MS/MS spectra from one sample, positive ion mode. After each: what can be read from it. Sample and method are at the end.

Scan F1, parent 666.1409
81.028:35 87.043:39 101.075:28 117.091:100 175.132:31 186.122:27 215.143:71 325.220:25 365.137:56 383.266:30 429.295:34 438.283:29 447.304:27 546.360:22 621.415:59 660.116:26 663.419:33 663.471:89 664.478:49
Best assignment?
Likely inorganic or metal-containing ion. This scan alone may not settle the call. RT = 595 s

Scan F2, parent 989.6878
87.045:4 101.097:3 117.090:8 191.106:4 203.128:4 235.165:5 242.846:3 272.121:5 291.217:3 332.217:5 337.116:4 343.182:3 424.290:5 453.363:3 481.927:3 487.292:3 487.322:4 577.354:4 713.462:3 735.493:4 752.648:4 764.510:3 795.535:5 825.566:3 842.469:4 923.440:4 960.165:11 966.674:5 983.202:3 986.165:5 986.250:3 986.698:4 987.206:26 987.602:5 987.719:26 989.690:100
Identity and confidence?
Low-mass fragments fit 101.097 C6H13O+, 87.045 C4H7O2+. RT = 594 s

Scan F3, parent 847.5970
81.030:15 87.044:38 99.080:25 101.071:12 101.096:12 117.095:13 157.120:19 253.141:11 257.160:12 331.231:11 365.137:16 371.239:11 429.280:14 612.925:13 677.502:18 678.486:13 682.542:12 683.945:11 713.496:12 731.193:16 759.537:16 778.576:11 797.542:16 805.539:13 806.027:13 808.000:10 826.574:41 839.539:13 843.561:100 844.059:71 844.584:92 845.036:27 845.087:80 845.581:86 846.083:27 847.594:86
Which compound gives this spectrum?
Low-mass fragments fit 101.071 C4H9N2O+, 87.044 C4H7O2+. RT = 587 s

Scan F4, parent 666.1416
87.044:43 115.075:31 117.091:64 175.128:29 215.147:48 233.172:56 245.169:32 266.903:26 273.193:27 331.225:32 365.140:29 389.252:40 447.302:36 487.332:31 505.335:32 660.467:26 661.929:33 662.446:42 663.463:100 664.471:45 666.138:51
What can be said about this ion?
Likely inorganic or metal-containing ion. This scan alone may not settle the call. RT = 594 s

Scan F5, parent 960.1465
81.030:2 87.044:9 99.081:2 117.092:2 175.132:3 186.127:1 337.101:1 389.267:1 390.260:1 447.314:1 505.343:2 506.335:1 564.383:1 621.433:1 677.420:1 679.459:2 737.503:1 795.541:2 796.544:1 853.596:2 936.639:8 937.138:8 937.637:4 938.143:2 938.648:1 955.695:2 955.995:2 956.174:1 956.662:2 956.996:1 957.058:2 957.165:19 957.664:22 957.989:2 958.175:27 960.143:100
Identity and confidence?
Low-mass fragments fit 117.092 C6H13O2+, 99.081 C6H11O+, 87.044 C4H7O2+. RT = 591 s

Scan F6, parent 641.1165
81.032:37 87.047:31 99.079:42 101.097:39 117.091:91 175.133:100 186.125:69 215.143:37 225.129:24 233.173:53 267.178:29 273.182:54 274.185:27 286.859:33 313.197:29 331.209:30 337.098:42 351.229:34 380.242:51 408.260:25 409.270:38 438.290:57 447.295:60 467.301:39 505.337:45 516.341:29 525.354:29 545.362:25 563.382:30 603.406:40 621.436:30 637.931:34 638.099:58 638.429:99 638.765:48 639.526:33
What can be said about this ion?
Ion formula probably C30H25O16+. This scan alone may not settle the call. Some main peaks are unassigned, so the spectrum may be mixed. RT = 585 s

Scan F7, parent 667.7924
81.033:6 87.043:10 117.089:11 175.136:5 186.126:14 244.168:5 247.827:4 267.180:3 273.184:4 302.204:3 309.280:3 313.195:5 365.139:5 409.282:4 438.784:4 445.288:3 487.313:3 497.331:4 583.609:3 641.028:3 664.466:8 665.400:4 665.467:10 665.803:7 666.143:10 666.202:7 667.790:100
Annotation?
Likely inorganic or metal-containing ion. This scan alone may not settle the call. RT = 594 s

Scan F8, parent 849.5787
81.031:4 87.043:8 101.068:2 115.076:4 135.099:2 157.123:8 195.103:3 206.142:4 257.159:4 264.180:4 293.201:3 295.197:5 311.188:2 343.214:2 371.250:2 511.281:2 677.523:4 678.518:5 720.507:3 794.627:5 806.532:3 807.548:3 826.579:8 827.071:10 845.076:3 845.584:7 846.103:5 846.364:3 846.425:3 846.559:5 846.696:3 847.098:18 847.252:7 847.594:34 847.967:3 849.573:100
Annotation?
Low-mass fragments fit 157.123 C9H17O2+, 115.076 C6H11O2+. RT = 587 s

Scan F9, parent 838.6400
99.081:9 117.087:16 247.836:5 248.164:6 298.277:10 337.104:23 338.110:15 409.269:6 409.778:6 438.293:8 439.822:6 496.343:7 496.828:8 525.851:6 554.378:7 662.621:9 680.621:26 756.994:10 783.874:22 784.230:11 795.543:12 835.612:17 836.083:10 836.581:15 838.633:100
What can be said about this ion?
Ion formula probably C46H89NNaO10+. Another ion of the same compound would help confirm this. RT = 591 s

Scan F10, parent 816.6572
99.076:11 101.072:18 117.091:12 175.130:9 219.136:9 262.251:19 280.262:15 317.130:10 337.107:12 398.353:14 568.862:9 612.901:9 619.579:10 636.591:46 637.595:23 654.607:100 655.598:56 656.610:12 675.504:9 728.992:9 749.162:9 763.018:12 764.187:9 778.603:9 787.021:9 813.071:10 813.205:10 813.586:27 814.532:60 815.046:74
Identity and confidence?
Likely the lipid HexCer 40:1;O4 (C46H89NO10, [M+H]+). RT = 593 s

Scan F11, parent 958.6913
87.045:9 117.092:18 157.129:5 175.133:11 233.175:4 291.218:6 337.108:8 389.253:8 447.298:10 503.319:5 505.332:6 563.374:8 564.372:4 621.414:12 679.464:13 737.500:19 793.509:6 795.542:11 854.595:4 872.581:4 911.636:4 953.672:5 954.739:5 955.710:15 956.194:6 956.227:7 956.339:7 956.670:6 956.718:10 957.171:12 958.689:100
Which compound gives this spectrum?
Low-mass fragments fit 117.092 C6H13O2+, 87.045 C4H7O2+. RT = 585 s

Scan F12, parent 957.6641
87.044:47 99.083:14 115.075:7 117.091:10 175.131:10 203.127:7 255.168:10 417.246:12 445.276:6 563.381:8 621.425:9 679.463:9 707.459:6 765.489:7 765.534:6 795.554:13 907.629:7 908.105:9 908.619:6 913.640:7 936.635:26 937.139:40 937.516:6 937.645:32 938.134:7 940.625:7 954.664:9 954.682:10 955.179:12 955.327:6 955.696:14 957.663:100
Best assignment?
Low-mass fragments fit 117.091 C6H13O2+, 87.044 C4H7O2+. RT = 593 s

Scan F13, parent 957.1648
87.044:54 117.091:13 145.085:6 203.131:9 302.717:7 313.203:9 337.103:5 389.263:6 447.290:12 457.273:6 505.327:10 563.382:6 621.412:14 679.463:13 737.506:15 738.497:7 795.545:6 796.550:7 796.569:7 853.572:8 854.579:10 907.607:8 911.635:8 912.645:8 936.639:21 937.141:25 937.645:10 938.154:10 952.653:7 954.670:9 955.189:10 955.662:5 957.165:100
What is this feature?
Low-mass fragments fit 117.091 C6H13O2+, 87.044 C4H7O2+. RT = 590 s

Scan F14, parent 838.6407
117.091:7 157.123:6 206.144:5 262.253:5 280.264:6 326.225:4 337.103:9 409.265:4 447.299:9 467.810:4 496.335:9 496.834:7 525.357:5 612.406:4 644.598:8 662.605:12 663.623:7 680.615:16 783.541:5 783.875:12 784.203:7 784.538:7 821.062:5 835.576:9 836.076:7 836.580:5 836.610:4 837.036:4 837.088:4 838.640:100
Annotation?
Tentatively the lipid HexCer 40:1;O4 (C46H89NO10, [M+Na]+). Another ion of the same compound would help confirm this. RT = 592 s.
Peaks: 117.091 C6H13O2+; 157.123 C9H17O2+; 262.253 C18H32N+; 280.264 C18H34NO+; 326.225 C22H30O2+•; 447.299 C26H41NO5+•; 612.406 C31H59NNaO9+; 662.605 C40H81NNaO4+ loss of C6H8O6; 663.623 C41H84NaO4+ loss of C5H5NO6; 838.640 C46H89NNaO10+ precursor

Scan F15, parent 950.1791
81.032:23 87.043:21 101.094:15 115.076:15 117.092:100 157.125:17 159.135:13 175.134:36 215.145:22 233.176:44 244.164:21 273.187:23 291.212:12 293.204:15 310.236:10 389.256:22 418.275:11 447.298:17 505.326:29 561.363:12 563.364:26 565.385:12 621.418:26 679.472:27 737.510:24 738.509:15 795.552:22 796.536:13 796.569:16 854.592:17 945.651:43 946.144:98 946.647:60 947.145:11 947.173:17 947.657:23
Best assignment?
Low-mass fragments fit 117.092 C6H13O2+, 115.076 C6H11O2+. RT = 586 s

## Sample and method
Source: Homo sapiens
Acquired on: maXis
Preparation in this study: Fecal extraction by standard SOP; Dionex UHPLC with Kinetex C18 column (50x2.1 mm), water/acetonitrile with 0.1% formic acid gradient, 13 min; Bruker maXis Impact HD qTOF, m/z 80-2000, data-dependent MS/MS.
Material: feces
Dataset: Danone fermentation study
MassIVE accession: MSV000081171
